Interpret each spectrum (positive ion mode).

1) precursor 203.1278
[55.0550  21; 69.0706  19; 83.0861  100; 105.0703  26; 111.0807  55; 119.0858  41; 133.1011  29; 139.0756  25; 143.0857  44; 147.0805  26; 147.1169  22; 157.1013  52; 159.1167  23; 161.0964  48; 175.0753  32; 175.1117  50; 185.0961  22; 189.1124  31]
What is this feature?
C10H19O4+; most likely C10H18O4 as [M+H]+. No structure assigned. RT 447 s.

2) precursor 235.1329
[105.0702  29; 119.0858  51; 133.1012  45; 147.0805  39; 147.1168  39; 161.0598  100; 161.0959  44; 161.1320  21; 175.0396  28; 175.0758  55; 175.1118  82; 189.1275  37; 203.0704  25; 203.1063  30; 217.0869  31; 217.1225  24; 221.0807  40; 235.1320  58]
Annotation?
Ranked ion formulas (unconfirmed): C14H19O3+, score 0.91. Assuming C14H19O3+: assigned ions: 217.1225 C14H17O2+, 189.1275 C13H17O+, 175.1118 C12H15O+, 175.0758 C11H11O2+, 161.0959 C11H13O+, 161.0598 C10H9O2+, 147.1168 C11H15+, 147.0805 C10H11O+, 133.1012 C10H13+, 119.0858 C9H11+, 105.0702 C8H9+. Precursor loses H2O to 217.1225, CH4O to 203.1063, CH2O2 to 189.1275, C2H4O2 to 175.1118. RT 443 s.

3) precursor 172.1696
[57.0706  6 [C4H9+]; 60.0451  12 [C2H6NO+]; 71.9298  2; 72.0450  1 [C3H6NO+]; 73.0480  1; 74.0970  3 [C4H12N+ (C6H10O lost)]; 89.0711  2; 89.9404  8; 90.0745  1; 107.9507  6; 116.1073  25 [C6H14NO+ (C4H8 lost)]; 125.9611  5; 130.1592  22 [C8H20N+ (C2H2O lost)]; 130.9667  11; 144.0894  1; 148.9771  27; 157.0973  1; 172.1696  100 [C10H22NO+ precursor]]
Identity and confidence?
Ion formula C10H22NO+; adduct and structure open. Class: Carboxylic acids and derivatives. RT 454 s.

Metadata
Source given for the study: environmental samples
Acquired on: Q Exactive HF
Preparation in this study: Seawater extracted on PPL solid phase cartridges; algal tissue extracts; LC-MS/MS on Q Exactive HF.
Sample: water position: Mid_water; extract: PPL solid phase extraction; material: seawater dissolved organic matter; setting: kelp forest site 2
Study: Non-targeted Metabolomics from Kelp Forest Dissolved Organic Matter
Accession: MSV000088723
